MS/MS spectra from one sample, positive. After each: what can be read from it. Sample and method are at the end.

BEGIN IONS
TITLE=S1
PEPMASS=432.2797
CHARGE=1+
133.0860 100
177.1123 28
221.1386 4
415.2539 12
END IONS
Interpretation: Peaks explained: 415.2539 C18H39O10+, 221.1386 C10H21O5+, 177.1123 C8H17O4+, 133.0860 C6H13O3+. [M+NH4]+ of C18H38O10; best candidate, uncertain: Nonaethylene glycol, OCCOCCOCCOCCOCCOCCOCCOCCOCCO. Estimated probability 0.59. Retention time: 3.0 min.
Possible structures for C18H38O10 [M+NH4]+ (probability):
- 59% Nonaethylene glycol, OCCOCCOCCOCCOCCOCCOCCOCCOCCO
- 41% something else

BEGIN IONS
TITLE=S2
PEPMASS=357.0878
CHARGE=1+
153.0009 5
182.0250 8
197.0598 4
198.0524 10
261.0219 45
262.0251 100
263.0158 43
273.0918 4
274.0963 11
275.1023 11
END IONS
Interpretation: Main product ions: 275.1023 C14H15N2O4+, 261.0219 C13H9O4S+. Composition C16H18N2NaO4S+; not identified further. Retention time: 2.8 min.

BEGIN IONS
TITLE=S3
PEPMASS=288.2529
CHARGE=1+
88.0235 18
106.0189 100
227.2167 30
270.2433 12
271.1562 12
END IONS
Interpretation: Best ion formula, uncertain: C16H34NO3+. Some main peaks are unassigned, so the spectrum may be mixed. Retention time: 3.1 min.

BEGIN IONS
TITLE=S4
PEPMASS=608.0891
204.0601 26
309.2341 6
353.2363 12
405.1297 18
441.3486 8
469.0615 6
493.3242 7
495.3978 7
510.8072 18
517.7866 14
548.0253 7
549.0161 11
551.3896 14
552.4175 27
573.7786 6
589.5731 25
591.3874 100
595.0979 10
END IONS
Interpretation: Best ion formula, uncertain: C17H28N3O17P2+. This scan alone may not settle the call. Some main peaks are unassigned, so the spectrum may be mixed. Retention time: 2.6 min.

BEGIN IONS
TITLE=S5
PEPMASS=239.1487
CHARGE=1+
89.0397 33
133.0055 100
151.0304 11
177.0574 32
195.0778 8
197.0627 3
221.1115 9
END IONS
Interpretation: Composition C10H23O6+; not identified further. This scan alone may not settle the call. Some main peaks are unassigned, so the spectrum may be mixed. Retention time: 2.9 min.

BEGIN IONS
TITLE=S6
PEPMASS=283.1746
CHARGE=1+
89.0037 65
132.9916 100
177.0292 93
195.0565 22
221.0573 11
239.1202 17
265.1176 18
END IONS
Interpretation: Composition C12H27O7+; not identified further. This scan alone may not settle the call. Some main peaks are unassigned, so the spectrum may be mixed. Retention time: 3.1 min.

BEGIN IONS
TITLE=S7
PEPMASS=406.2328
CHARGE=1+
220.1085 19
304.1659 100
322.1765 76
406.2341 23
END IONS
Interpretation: Tentative formulas, best first: C21H32N3O5+ (100% of fragment height). The first would be C21H31N3O5 as [M+H]+. Retention time: 2.9 min.

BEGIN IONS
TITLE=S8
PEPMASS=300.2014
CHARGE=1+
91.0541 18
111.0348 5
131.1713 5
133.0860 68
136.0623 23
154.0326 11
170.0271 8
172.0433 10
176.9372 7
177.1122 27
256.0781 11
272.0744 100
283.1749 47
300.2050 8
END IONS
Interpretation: Composition C12H30NO7+; not identified further. This scan alone may not settle the call. Retention time: 2.9 min.

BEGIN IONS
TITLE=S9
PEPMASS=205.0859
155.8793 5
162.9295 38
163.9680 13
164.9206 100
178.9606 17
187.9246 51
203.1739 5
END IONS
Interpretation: Likely inorganic or metal-containing ion. Estimated probability 0.80. Retention time: 2.4 min.

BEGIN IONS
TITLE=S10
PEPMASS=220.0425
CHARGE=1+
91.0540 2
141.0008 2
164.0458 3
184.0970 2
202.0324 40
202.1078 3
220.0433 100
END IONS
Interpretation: Tentative formulas, best first: C11H10NO2S+ (60% of fragment height); C5H11NNaO7+ (44% of fragment height). The first would be C11H9NO2S as [M+H]+. If C11H10NO2S+: assigned ions: 202.0324 C11H8NOS+, 91.0540 C7H7+. Neutral losses: H2O to 202.0324. Retention time: 2.9 min.

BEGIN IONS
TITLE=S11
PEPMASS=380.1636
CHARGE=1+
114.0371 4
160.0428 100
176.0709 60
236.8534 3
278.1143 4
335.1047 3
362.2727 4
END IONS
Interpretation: Best ion formula, uncertain: C18H26N3O4S+. This scan alone may not settle the call. Estimated probability 0.57. Retention time: 2.8 min.

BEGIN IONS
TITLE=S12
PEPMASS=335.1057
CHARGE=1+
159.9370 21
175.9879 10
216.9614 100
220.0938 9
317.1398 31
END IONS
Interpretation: Composition C16H19N2O4S+; not identified further. This scan alone may not settle the call. Some main peaks are unassigned, so the spectrum may be mixed. Retention time: 2.7 min.

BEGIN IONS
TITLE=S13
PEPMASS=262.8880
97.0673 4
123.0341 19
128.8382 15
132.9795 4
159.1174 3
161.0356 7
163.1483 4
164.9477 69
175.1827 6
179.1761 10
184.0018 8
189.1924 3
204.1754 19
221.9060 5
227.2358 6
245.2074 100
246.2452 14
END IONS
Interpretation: Likely inorganic or metal-containing ion. This scan alone may not settle the call. Estimated probability 0.78. Retention time: 2.6 min.

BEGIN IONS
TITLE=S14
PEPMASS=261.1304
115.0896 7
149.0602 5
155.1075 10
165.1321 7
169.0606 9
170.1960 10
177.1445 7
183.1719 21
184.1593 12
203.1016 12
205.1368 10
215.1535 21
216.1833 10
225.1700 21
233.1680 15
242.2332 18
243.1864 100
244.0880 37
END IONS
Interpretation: Best ion formula, uncertain: C10H22NaO6+. Another ion of the same compound would help confirm this. Some main peaks are unassigned, so the spectrum may be mixed. Retention time: 3.2 min.

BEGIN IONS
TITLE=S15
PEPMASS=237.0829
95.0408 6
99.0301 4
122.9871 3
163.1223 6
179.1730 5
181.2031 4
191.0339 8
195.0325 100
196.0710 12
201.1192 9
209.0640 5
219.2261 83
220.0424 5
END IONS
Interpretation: Likely calcium adduct ion: CaC8H21O3S+. This scan alone may not settle the call. Estimated probability 0.91. Retention time: 2.5 min.

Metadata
Organism: Homo sapiens
Mass spectrometer: LTQ Orbitrap Velos
This injection: method: lipidomics, positive mode; treatment: mock infection; time: 0 hours; material: Calu-3 2B4 cells
Dataset: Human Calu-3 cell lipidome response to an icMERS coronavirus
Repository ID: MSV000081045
